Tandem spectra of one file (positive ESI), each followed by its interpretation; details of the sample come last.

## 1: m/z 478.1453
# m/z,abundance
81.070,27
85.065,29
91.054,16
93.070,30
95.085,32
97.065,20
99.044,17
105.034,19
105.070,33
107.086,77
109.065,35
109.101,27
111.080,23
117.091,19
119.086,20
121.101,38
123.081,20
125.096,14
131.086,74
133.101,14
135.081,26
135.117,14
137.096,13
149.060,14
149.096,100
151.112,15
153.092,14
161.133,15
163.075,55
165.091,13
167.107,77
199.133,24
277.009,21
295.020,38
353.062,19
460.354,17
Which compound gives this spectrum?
Formula candidates: C21H24N3O10+ (100% of fragment height). Low-mass fragments fit 167.107 C10H15O2+, 161.133 C12H17+, 153.092 C9H13O2+, 151.112 C10H15O+, 149.096 C10H13O+, 137.096 C9H13O+, 135.117 C10H15+, 135.081 C9H11O+, 133.101 C10H13+, 131.086 C10H11+, 125.096 C8H13O+, 123.081 C8H11O+, 121.101 C9H13+, 119.086 C9H11+, 117.091 C6H13O2+, 111.080 C7H11O+, 109.101 C8H13+, 109.065 C7H9O+, 107.086 C8H11+, 105.070 C8H9+, 99.044 C5H7O2+, 97.065 C6H9O+, 95.085 C7H11+, 93.070 C7H9+, 91.054 C7H7+, 85.065 C5H9O+, 81.070 C6H9+. Elutes at 10.3 min.

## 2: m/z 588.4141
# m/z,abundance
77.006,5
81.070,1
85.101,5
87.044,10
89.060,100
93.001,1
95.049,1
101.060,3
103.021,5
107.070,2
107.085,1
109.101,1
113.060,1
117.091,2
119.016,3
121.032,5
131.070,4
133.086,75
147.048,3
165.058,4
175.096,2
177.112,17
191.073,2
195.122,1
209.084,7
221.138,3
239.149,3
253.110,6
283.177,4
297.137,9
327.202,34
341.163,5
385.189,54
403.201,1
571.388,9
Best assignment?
Ion formula probably C28H62NO9S+. Elutes at 9.5 min.
Fragment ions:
- 77.006: C2H5OS+
- 85.101: C6H13+
- 87.044: C4H7O2+
- 89.060: C4H9O2+
- 103.021: C4H7OS+
- 121.032: C4H9O2S+
- 133.086: C6H13O3+
- 165.058: C6H13O3S+
- 177.112: C8H17O4+
- 209.084: C8H17O4S+
- 253.110: C10H21O5S+
- 297.137: C12H25O6S+
- 327.202: C14H31O8+
- 571.388: C28H59O9S+

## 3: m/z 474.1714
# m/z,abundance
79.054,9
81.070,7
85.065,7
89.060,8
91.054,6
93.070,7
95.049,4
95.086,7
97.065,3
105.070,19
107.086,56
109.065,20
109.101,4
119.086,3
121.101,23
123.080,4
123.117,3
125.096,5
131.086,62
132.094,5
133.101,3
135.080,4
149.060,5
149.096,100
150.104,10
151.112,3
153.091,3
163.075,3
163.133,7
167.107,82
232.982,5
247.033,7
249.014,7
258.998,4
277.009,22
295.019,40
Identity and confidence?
Low-mass fragments fit 167.107 C10H15O2+, 163.133 C8H19O3+, 149.096 C10H13O+, 131.086 C10H11+, 121.101 C9H13+, 109.065 C7H9O+, 107.086 C8H11+, 105.070 C8H9+, 95.086 C7H11+, 93.070 C7H9+, 91.054 C7H7+, 89.060 C4H9O2+, 85.065 C5H9O+, 81.070 C6H9+, 79.054 C6H7+. Elutes at 10.3 min.

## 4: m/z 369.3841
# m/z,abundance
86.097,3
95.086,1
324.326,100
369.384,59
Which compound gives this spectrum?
Likely Stearamidopropyl dimethylamine, CCCCCCCCCCCCCCCCCC(=O)NCCCN(C)C or a close isomer (C23H48N2O, [M+H]+). Likely class: Fatty Acyls. Elutes at 10.3 min.
Candidates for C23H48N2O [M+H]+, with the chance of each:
- Stearamidopropyl dimethylamine, CCCCCCCCCCCCCCCCCC(=O)NCCCN(C)C (81%)
- something else (19%)
Fragment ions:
- 324.326: C21H42NO+
- 369.384: C23H49N2O+ precursor

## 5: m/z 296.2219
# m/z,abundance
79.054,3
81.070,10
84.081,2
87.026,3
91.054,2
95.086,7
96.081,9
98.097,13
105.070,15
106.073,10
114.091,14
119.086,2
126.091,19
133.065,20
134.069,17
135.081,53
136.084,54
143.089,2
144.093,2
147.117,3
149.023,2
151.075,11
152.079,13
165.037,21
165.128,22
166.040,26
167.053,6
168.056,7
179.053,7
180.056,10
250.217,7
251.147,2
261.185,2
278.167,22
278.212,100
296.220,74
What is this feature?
Precursor loses H2O to 278.212. Low-mass fragments fit 165.128 C11H17O+, 151.075 C9H11O2+, 135.081 C9H11O+, 126.091 C7H12NO+, 114.091 C6H12NO+, 105.070 C8H9+, 98.097 C6H12N+, 96.081 C6H10N+, 95.086 C7H11+, 81.070 C6H9+. Elutes at 9.4 min.

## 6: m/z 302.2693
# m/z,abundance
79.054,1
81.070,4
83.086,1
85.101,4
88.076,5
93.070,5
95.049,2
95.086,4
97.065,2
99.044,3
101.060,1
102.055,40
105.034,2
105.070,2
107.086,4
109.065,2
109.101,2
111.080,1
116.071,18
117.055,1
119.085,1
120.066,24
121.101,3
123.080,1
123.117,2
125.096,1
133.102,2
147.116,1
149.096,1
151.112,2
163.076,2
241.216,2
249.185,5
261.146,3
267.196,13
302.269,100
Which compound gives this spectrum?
[M+H]+ of C17H35NO3; a weak lead is CCCCCCCCCCCCCNC(C(=O)O)C(C)O or something close to it. Elutes at 9.2 min.
Candidates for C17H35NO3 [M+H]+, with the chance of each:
- CCCCCCCCCCCCCNC(C(=O)O)C(C)O (35%)
- something else (65%)
Fragment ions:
- 81.070: C6H9+
- 85.101: C6H13+
- 88.076: C4H10NO+
- 93.070: C7H9+
- 95.049: C6H7O+
- 95.086: C7H11+
- 97.065: C6H9O+
- 99.044: C5H7O2+
- 102.055: C4H8NO2+
- 105.070: C8H9+
- 107.086: C8H11+
- 109.101: C8H13+
- 116.071: C5H10NO2+
- 120.066: C4H10NO3+
- 121.101: C9H13+
- 123.117: C9H15+
- 133.102: C10H13+
- 241.216: C15H29O2+
- 302.269: C17H36NO3+ precursor

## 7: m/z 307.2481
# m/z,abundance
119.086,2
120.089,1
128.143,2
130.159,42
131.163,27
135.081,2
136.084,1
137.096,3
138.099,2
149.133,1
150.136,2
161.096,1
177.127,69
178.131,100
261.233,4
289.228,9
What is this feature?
Ion formula probably C16H35O5+. A better scan would help confirm this. Some main peaks are unassigned, so the spectrum may be mixed. Elutes at 9.3 min.

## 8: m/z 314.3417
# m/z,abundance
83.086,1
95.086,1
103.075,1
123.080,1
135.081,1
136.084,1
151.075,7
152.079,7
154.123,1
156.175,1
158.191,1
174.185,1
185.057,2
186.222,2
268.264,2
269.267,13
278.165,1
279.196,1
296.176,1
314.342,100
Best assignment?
Ion formula probably C20H44NO+. A better scan would help confirm this. Elutes at 9.5 min.

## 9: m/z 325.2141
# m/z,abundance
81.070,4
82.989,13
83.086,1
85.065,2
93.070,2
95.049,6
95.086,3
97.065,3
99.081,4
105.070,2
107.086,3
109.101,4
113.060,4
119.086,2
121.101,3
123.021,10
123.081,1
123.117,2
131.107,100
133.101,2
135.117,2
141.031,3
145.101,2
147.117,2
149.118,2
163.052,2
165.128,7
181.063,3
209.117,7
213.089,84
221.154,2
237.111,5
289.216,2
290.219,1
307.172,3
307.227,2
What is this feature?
Ion formula probably C15H34O5P+. Elutes at 10.1 min.
Fragment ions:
- 81.070: C6H9+
- 82.989: H4O3P+
- 95.049: C6H7O+
- 99.081: C6H11O+
- 123.021: C3H8O3P+
- 131.107: C7H15O2+
- 165.128: C11H17O+
- 213.089: C7H18O5P+

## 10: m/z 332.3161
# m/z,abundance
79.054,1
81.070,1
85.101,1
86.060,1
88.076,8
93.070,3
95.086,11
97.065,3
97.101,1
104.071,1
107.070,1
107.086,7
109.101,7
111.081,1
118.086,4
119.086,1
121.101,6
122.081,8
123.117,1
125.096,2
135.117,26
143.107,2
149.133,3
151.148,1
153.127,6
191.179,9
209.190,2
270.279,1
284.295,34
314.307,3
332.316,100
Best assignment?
Ion formula probably C19H42NO3+. A better scan would help confirm this. Elutes at 9.8 min.
Fragment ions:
- 88.076: C4H10NO+
- 93.070: C7H9+
- 95.086: C7H11+
- 97.065: C6H9O+
- 107.086: C8H11+
- 109.101: C8H13+
- 118.086: C5H12NO2+
- 119.086: C9H11+
- 121.101: C9H13+
- 122.081: C4H12NO3+
- 125.096: C8H13O+
- 135.117: C10H15+
- 143.107: C8H15O2+
- 149.133: C11H17+
- 153.127: C10H17O+
- 284.295: C18H38NO+
- 332.316: C19H42NO3+ precursor

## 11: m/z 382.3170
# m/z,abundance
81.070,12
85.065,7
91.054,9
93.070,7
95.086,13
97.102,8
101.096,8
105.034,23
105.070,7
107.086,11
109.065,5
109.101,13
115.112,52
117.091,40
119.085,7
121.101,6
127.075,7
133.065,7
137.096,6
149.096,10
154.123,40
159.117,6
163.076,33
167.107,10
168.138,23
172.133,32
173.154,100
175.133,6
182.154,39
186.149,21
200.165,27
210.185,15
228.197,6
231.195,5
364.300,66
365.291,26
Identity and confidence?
Precursor loses NH3 to 365.291. Low-mass fragments fit 173.154 C10H21O2+, 172.133 C9H18NO2+, 168.138 C10H18NO+, 167.107 C10H15O2+, 159.117 C12H15+, 154.123 C9H16NO+, 149.096 C10H13O+, 137.096 C9H13O+, 127.075 C7H11O2+, 121.101 C9H13+, 119.085 C9H11+, 117.091 C6H13O2+, 115.112 C7H15O+, 109.101 C8H13+, 109.065 C7H9O+, 107.086 C8H11+, 105.070 C8H9+, 101.096 C6H13O+, 97.102 C7H13+, 95.086 C7H11+, 93.070 C7H9+, 91.054 C7H7+, 85.065 C5H9O+, 81.070 C6H9+. Elutes at 9.8 min.

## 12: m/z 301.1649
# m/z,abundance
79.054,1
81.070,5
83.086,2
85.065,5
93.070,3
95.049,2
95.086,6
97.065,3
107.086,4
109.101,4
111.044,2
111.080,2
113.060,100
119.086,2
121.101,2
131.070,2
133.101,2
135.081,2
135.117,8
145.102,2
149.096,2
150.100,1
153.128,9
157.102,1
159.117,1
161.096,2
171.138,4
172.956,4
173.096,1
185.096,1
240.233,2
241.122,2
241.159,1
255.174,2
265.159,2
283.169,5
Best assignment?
Ion formula probably C15H25O6+. Elutes at 9.3 min.
Fragment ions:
- 81.070: C6H9+
- 85.065: C5H9O+
- 95.086: C7H11+
- 113.060: C6H9O2+
- 135.117: C10H15+
- 153.128: C10H17O+
- 171.138: C10H19O2+

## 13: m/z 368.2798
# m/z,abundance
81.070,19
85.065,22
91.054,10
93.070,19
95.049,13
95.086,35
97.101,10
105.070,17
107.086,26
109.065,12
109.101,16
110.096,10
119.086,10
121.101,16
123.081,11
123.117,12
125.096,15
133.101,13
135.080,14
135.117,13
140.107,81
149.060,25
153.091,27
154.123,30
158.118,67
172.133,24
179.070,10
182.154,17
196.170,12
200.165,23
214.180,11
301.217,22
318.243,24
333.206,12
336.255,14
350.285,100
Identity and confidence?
Composition C21H38NO4+; not identified further. Elutes at 9.8 min.
Fragment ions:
- 81.070: C6H9+
- 85.065: C5H9O+
- 91.054: C7H7+
- 93.070: C7H9+
- 95.049: C6H7O+
- 95.086: C7H11+
- 97.101: C7H13+
- 105.070: C8H9+
- 107.086: C8H11+
- 109.065: C7H9O+
- 109.101: C8H13+
- 110.096: C7H12N+
- 119.086: C9H11+
- 121.101: C9H13+
- 123.081: C8H11O+
- 123.117: C9H15+
- 125.096: C8H13O+
- 133.101: C10H13+
- 135.080: C9H11O+
- 135.117: C10H15+
- 140.107: C8H14NO+
- 149.060: C9H9O2+
- 153.091: C9H13O2+
- 154.123: C9H16NO+
- 158.118: C8H16NO2+
- 172.133: C9H18NO2+
- 179.070: C10H11O3+
- 182.154: C11H20NO+
- 196.170: C12H22NO+
- 200.165: C11H22NO2+
- 214.180: C12H24NO2+
- 301.217: C20H29O2+
- 318.243: C20H32NO2+

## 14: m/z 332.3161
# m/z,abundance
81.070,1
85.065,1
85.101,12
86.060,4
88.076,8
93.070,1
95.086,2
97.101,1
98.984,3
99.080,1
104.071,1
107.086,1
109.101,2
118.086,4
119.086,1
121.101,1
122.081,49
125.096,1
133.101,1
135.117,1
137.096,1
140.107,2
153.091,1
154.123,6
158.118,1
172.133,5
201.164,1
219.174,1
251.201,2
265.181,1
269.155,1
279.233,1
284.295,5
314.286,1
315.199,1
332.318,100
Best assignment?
Ion formula probably C19H42NO3+. Elutes at 9.6 min.
Fragment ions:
- 85.101: C6H13+
- 86.060: C4H8NO+
- 88.076: C4H10NO+
- 118.086: C5H12NO2+
- 122.081: C4H12NO3+
- 154.123: C9H16NO+
- 172.133: C9H18NO2+
- 284.295: C18H38NO+
- 332.318: C19H42NO3+ precursor

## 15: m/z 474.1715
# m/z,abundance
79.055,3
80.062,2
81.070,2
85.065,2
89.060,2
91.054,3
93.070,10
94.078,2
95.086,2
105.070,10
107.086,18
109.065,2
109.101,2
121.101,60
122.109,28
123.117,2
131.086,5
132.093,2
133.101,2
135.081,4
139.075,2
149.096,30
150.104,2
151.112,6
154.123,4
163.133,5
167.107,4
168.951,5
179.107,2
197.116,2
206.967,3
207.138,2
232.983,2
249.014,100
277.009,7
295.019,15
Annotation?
Low-mass fragments fit 151.112 C10H15O+, 149.096 C10H13O+, 131.086 C10H11+, 121.101 C9H13+, 107.086 C8H11+, 105.070 C8H9+, 93.070 C7H9+. Elutes at 10.2 min.

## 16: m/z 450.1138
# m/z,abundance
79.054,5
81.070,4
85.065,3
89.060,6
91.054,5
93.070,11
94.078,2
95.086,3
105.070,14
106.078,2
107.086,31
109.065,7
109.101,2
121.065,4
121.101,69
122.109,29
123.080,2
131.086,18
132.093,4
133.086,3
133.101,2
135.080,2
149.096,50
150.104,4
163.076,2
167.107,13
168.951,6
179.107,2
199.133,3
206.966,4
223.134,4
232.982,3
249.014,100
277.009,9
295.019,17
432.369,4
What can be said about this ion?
Formula candidates: C15H26NNaO11P+ (94% of fragment height). Low-mass fragments fit 167.107 C10H15O2+, 149.096 C10H13O+, 131.086 C10H11+, 121.101 C9H13+, 109.065 C7H9O+, 107.086 C8H11+, 105.070 C8H9+, 93.070 C7H9+, 89.060 C4H9O2+, 79.054 C6H7+. Elutes at 10.2 min.

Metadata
Source given for the study: environmental samples
Mass spectrometer: Q Exactive
Preparation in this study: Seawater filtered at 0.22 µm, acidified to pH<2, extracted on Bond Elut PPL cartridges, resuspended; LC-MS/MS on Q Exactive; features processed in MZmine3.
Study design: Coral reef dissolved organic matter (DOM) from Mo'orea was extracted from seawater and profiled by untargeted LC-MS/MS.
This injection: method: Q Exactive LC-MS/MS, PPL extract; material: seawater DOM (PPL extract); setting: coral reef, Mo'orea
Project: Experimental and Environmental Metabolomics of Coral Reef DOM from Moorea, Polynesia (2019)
